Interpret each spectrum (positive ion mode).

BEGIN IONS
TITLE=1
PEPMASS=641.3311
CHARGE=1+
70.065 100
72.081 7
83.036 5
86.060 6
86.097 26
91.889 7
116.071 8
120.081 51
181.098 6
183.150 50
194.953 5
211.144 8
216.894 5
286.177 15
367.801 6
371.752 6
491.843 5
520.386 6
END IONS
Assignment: By mass alone: 120.081 C8H10N+, 116.071 C5H10NO2+, 86.097 C5H12N+, 86.060 C4H8NO+, 72.081 C4H10N+, 70.065 C4H8N+. Often a marker: 120.081 (phenylalanine immonium), 86.097 (leucine or isoleucine immonium), 70.065 (proline immonium); isomers are possible. tR 190 s.

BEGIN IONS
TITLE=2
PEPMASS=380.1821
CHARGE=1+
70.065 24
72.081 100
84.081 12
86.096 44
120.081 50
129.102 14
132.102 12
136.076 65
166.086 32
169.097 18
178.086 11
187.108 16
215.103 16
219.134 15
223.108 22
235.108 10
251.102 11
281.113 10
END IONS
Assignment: Ion C18H26N3O6+, likely [M+H]+ of C18H25N3O6; structure open. Estimated probability 0.98. tR 146 s.
Peaks:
- 70.065: C4H8N+
- 72.081: C4H10N+
- 84.081: C5H10N+
- 86.096: C5H12N+
- 120.081: C8H10N+
- 129.102: C6H13N2O+
- 132.102: C6H14NO2+
- 136.076: C8H10NO+
- 166.086: C9H12NO2+
- 169.097: C8H13N2O2+
- 178.086: C10H12NO2+
- 187.108: C8H15N2O3+
- 215.103: C9H15N2O4+
- 219.134: C9H19N2O4+
- 223.108: C11H15N2O3+
- 235.108: C12H15N2O3+
- 251.102: C12H15N2O4+
- 281.113: C13H17N2O5+ loss of C5H9NO
Chance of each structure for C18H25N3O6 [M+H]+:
- Val-Asp-Phe, CC(C)C(N)C(=O)NC(CC(=O)O)C(=O)NC(Cc1ccccc1)C(=O)O (0.30)
- other (0.70)

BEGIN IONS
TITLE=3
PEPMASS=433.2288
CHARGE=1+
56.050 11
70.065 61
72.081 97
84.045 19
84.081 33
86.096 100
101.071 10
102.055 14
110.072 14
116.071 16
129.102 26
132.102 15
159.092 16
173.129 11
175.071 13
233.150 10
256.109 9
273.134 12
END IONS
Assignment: Ion C18H33N4O8+, likely [M+H]+ of C18H32N4O8; structure open. Class: Polypeptides. This scan alone may not settle the call. Estimated probability 0.91. tR 88 s.
Peaks:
- 56.050: C3H6N+
- 70.065: C4H8N+
- 72.081: C4H10N+
- 84.045: C4H6NO+
- 84.081: C5H10N+
- 86.096: C5H12N+
- 101.071: C4H9N2O+
- 102.055: C4H8NO2+
- 110.072: C5H8N3+
- 116.071: C5H10NO2+
- 129.102: C6H13N2O+
- 132.102: C6H14NO2+
- 159.092: C10H11N2+
- 173.129: C8H17N2O2+
- 175.071: C6H11N2O4+
- 233.150: C10H21N2O4+
- 273.134: C13H21O6+

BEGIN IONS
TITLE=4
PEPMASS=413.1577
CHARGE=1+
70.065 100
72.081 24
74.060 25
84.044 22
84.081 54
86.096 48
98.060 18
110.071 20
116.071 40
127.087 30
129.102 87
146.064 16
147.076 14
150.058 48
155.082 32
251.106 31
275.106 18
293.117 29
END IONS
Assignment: Losses from the precursor: C6H10O5 to 251.106. By mass alone: 155.082 C7H11N2O2+, 147.076 C5H11N2O3+, 129.102 C6H13N2O+, 127.087 C6H11N2O+, 116.071 C5H10NO2+, 110.071 C5H8N3+, 98.060 C5H8NO+, 86.096 C5H12N+, 84.081 C5H10N+, 84.044 C4H6NO+, 74.060 C3H8NO+, 72.081 C4H10N+, 70.065 C4H8N+. Often a marker: 110.071 (histidine immonium), 86.096 (leucine or isoleucine immonium), 84.081 (lysine or pipecolate immonium); isomers are possible. tR 40 s.

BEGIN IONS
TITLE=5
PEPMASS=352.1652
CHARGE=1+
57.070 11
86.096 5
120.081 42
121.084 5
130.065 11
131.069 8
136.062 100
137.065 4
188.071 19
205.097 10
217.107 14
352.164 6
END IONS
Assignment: Composition C20H22N3O3+; not identified further. This scan alone may not settle the call. tR 170 s.

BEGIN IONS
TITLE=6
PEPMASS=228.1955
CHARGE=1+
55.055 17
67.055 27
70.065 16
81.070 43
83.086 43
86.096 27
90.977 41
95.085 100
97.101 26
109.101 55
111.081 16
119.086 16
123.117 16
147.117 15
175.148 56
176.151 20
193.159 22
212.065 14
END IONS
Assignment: Ion C13H26NO2+, likely [M+H]+ of C13H25NO2; structure open. Estimated probability 0.80. tR 242 s.
Peaks:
- 55.055: C4H7+
- 67.055: C5H7+
- 70.065: C4H8N+
- 81.070: C6H9+
- 83.086: C6H11+
- 86.096: C5H12N+
- 95.085: C7H11+
- 97.101: C7H13+
- 109.101: C8H13+
- 111.081: C7H11O+
- 119.086: C9H11+
- 123.117: C9H15+
- 147.117: C11H15+ loss of C2H11NO2
- 175.148: C13H19+ loss of 2 H2O + NH3
- 193.159: C13H21O+ loss of H2O + NH3

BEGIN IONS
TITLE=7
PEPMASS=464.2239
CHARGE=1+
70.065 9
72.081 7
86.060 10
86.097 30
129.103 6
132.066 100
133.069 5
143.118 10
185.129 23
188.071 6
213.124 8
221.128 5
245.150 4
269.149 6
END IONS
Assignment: Formula candidates: C19H34N3O10+ (score 0.52, explains 96%). The first would be C19H33N3O10 as [M+H]+. If C19H34N3O10+: assigned ions: 269.149 C13H21N2O4+, 245.150 C11H21N2O4+, 221.128 C12H17N2O2+, 213.124 C10H17N2O3+, 188.071 C11H10NO2+, 185.129 C9H17N2O2+, 143.118 C7H15N2O+, 132.066 C5H10NO3+, 129.103 C6H13N2O+, 86.097 C5H12N+, 86.060 C4H8NO+, 72.081 C4H10N+, 70.065 C4H8N+. tR 67 s.

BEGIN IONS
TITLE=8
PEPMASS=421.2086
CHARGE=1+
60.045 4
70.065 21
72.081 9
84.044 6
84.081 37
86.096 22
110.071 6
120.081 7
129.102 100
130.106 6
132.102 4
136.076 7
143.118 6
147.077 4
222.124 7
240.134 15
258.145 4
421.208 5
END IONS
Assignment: Tentative composition C20H29N4O6+. Estimated probability 0.51. tR 45 s.
Peaks:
- 60.045: C2H6NO+
- 70.065: C4H8N+
- 72.081: C4H10N+
- 84.044: C4H6NO+
- 84.081: C5H10N+
- 86.096: C5H12N+
- 110.071: C5H8N3+
- 120.081: C8H10N+
- 129.102: C6H13N2O+
- 132.102: C6H14NO2+
- 136.076: C8H10NO+
- 143.118: C7H15N2O+
- 147.077: C5H11N2O3+
- 222.124: C11H16N3O2+
- 240.134: C11H18N3O3+
- 258.145: C11H20N3O4+
- 421.208: precursor
Chance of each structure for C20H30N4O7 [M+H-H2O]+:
- Glu-Lys-Tyr, NCCCCC(NC(=O)C(N)CCC(=O)O)C(=O)NC(Cc1ccc(O)cc1)C(=O)O (0.29)
- other (0.71)

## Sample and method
Species: Bacteroides uniformis
Mass spectrometer: Q Exactive
Study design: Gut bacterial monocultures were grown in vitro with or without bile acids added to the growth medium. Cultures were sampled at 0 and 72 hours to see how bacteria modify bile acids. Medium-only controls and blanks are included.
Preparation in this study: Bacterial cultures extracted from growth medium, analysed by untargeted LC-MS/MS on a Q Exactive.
Treatment: bile acids added
Material: bacterial culture
Strain: G000154205 | Bacteroides_uniformis_AO9
Time: 72 h
Title: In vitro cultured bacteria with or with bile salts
